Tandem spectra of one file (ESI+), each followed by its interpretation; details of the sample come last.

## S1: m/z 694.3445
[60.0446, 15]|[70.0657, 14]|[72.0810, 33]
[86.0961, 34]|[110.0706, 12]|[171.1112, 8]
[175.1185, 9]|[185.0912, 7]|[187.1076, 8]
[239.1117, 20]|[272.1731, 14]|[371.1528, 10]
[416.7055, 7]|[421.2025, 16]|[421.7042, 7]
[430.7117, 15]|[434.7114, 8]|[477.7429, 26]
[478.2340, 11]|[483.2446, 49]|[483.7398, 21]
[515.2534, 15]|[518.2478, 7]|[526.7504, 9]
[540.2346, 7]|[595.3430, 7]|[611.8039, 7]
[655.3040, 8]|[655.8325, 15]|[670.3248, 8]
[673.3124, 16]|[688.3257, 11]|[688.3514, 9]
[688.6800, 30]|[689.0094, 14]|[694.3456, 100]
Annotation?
Low-mass fragments fit 110.0706 C5H8N3+, 86.0961 C5H12N+, 72.0810 C4H10N+, 70.0657 C4H8N+, 60.0446 C2H6NO+.

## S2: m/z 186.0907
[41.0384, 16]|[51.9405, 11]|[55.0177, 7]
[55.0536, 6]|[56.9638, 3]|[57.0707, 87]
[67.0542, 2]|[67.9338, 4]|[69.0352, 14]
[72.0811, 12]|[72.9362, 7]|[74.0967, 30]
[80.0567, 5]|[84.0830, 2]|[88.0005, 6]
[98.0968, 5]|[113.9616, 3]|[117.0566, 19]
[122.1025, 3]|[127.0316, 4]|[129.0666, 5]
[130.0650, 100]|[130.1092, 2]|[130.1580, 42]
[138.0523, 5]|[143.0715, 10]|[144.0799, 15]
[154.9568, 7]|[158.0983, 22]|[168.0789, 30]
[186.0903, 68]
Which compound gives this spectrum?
Ion C12H12NO+, likely [M+H]+ of C12H11NO; structure open.

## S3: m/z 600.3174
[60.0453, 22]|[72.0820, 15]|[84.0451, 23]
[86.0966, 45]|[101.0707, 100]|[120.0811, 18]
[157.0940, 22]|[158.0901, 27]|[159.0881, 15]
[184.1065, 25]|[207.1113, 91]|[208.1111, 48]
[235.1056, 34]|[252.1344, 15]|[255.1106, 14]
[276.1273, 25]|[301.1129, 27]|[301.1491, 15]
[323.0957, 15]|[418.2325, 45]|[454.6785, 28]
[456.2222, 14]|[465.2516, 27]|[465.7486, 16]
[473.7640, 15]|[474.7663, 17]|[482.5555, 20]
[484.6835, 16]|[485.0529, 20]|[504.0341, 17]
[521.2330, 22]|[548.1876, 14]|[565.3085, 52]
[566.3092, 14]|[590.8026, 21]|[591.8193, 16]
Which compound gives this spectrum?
Low-mass fragments fit 120.0811 C8H10N+, 101.0707 C4H9N2O+, 86.0966 C5H12N+, 84.0451 C4H6NO+, 60.0453 C2H6NO+.

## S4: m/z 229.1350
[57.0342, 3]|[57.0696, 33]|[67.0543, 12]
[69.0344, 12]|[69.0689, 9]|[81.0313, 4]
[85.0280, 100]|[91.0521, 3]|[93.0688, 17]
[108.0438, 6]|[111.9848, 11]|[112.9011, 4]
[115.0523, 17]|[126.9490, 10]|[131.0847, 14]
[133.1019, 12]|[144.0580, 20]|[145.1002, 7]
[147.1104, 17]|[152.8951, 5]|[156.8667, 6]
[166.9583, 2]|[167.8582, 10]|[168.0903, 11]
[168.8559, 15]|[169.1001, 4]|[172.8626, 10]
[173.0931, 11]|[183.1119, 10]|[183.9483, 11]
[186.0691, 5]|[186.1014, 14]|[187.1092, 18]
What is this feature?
Low-mass fragments fit 133.1019 C10H13+, 69.0689 C5H9+, 69.0344 C4H5O+, 67.0543 C5H7+, 57.0696 C4H9+. Formula candidates: C12H22O2P+, score 0.09.

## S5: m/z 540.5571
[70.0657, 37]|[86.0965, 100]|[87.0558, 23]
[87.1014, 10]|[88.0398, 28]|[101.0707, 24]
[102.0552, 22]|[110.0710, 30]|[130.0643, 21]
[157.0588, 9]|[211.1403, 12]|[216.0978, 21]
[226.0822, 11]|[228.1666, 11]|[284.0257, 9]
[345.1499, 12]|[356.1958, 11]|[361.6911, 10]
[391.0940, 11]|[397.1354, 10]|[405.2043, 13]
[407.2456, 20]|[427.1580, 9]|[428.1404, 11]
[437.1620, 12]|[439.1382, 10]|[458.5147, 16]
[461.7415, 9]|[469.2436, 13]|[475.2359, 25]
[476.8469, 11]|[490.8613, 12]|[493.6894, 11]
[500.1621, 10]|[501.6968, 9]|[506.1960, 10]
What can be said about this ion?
Low-mass fragments fit 102.0552 C4H8NO2+, 101.0707 C4H9N2O+, 88.0398 C3H6NO2+, 87.0558 C3H7N2O+, 86.0965 C5H12N+, 70.0657 C4H8N+.

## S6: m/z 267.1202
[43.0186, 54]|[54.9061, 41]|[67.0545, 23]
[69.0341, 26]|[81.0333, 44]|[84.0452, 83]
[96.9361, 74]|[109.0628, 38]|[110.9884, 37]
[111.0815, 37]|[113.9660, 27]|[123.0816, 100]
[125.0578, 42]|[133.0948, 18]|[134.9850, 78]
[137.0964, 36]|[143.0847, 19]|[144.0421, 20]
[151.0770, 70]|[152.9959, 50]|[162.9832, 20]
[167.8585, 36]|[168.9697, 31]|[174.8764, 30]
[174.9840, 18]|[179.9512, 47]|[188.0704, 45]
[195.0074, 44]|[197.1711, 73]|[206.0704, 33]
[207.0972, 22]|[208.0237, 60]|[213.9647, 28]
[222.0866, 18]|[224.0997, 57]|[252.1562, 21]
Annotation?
Precursor loses C2H4O2 to 207.0972. Low-mass fragments fit 137.0964 C9H13O+, 84.0452 C4H6NO+, 69.0341 C4H5O+, 67.0545 C5H7+, 43.0186 C2H3O+.

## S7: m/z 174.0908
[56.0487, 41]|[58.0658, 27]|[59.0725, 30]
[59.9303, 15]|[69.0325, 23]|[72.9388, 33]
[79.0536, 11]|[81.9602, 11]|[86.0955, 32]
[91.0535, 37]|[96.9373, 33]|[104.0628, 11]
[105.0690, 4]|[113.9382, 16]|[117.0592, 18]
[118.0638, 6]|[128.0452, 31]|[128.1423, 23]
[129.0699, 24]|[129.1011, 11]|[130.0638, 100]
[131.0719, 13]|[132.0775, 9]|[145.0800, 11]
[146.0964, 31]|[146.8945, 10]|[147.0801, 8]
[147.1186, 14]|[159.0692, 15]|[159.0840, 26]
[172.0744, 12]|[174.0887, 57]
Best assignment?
Precursor loses CO to 146.0964, CH3NO to 129.0699. Formula candidates: C11H12NO+, score 0.88. If right, neutral C11H11NO, [M+H]+. If C11H12NO+: fragments: 147.0801 C10H11O+, 146.0964 C10H12N+, 130.0638 C9H8N+, 129.0699 C10H9+, 91.0535 C7H7+, 79.0536 C6H7+, 69.0325 C4H5O+, 58.0658 C3H8N+, 56.0487 C3H6N+.

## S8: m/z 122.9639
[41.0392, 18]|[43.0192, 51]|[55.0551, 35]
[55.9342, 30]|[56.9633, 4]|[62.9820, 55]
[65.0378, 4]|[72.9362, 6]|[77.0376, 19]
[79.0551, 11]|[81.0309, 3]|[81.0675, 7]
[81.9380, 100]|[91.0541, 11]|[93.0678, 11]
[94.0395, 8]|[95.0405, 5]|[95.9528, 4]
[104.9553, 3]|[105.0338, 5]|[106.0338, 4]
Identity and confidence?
Probably not a sample metabolite as such: iron adduct ion, FeC3H3N2+.

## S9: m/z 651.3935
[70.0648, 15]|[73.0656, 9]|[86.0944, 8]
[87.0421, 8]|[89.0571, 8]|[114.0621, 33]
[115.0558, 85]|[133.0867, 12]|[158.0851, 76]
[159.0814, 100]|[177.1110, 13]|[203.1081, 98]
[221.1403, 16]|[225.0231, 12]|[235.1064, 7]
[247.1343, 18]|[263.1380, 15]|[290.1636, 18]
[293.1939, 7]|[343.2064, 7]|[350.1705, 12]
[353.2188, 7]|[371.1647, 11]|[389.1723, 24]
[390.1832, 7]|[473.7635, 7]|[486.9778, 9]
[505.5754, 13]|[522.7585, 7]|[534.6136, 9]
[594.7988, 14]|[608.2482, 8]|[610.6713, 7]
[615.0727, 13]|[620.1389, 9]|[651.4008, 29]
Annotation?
Low-mass fragments fit 73.0656 C4H9O+, 70.0648 C4H8N+.

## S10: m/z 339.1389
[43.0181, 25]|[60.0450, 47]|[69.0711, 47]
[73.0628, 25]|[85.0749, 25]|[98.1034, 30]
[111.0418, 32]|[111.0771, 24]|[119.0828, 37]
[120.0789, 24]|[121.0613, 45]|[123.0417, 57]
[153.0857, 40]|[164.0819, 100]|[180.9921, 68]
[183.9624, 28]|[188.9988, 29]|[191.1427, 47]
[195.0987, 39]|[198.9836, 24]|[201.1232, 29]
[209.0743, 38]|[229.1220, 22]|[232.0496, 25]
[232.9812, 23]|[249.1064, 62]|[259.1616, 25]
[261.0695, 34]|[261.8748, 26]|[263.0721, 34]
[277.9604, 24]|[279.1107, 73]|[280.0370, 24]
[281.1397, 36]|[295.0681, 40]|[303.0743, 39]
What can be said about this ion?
Low-mass fragments fit 85.0749 C4H9N2+, 60.0450 C2H6NO+, 43.0181 C2H3O+.

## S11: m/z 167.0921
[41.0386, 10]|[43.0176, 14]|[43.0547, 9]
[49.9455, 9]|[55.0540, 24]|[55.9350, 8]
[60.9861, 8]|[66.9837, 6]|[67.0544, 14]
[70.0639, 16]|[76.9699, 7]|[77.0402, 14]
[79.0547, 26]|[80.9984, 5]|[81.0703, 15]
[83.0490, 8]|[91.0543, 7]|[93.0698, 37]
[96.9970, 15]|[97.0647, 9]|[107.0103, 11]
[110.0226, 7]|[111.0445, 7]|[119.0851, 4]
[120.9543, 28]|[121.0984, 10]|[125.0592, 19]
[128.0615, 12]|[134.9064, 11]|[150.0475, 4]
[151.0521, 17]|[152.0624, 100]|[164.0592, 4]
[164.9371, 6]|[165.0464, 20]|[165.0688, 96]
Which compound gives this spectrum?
Low-mass fragments fit 93.0698 C7H9+, 91.0543 C7H7+, 70.0639 C4H8N+, 43.0547 C3H7+.

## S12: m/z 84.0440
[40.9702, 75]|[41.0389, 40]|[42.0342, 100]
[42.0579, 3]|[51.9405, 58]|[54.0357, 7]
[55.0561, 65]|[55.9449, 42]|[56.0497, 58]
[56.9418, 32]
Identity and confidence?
Precursor loses CO to 56.0497, C2H2O to 42.0342, HNCO to 41.0389. Low-mass fragments fit 56.0497 C3H6N+, 42.0342 C2H4N+, 41.0389 C3H5+.

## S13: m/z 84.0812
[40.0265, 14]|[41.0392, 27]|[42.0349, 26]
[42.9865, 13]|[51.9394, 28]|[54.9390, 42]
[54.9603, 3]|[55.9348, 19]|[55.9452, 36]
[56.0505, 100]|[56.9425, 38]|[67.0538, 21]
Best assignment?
Ion C5H10N+, likely [M+H]+ of C5H9N; structure open.

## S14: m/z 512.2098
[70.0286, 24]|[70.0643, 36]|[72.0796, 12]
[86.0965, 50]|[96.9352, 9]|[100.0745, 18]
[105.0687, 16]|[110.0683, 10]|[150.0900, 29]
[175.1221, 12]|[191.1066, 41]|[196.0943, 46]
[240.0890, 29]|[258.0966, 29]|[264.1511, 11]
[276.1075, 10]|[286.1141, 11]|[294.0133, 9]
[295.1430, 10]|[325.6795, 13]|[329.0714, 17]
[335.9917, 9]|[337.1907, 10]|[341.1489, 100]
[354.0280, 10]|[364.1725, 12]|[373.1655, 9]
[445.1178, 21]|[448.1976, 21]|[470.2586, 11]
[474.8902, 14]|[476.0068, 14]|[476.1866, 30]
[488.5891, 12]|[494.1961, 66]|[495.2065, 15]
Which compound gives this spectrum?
Precursor loses H2O to 494.1961, 2 H2O to 476.1866. Low-mass fragments fit 86.0965 C5H12N+, 72.0796 C4H10N+, 70.0643 C4H8N+, 70.0286 C3H4NO+.

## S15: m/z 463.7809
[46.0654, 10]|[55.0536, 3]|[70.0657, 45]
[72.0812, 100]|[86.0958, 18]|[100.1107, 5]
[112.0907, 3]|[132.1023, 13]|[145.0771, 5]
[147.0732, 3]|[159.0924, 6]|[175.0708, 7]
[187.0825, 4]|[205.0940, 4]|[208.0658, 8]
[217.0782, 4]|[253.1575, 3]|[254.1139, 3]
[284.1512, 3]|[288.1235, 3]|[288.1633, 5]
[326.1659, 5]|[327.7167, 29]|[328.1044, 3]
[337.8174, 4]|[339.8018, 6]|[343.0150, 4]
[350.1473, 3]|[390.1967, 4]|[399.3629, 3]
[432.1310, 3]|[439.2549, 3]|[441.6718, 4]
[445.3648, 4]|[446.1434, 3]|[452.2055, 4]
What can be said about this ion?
Low-mass fragments fit 132.1023 C6H14NO2+, 86.0958 C5H12N+, 72.0812 C4H10N+, 70.0657 C4H8N+, 46.0654 C2H8N+.

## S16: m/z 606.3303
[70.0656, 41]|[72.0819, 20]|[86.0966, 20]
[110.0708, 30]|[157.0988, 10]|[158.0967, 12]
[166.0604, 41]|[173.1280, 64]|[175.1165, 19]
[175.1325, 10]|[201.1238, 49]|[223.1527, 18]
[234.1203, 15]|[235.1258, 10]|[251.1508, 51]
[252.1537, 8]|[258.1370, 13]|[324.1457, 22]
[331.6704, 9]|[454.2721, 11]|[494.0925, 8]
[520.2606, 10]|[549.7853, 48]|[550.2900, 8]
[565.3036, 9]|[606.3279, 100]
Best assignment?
Low-mass fragments fit 158.0967 C11H12N+, 86.0966 C5H12N+, 72.0819 C4H10N+, 70.0656 C4H8N+.

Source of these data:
Source: Homo sapiens
Mass spectrometer: 6545 Q-TOF LC/MS
Title: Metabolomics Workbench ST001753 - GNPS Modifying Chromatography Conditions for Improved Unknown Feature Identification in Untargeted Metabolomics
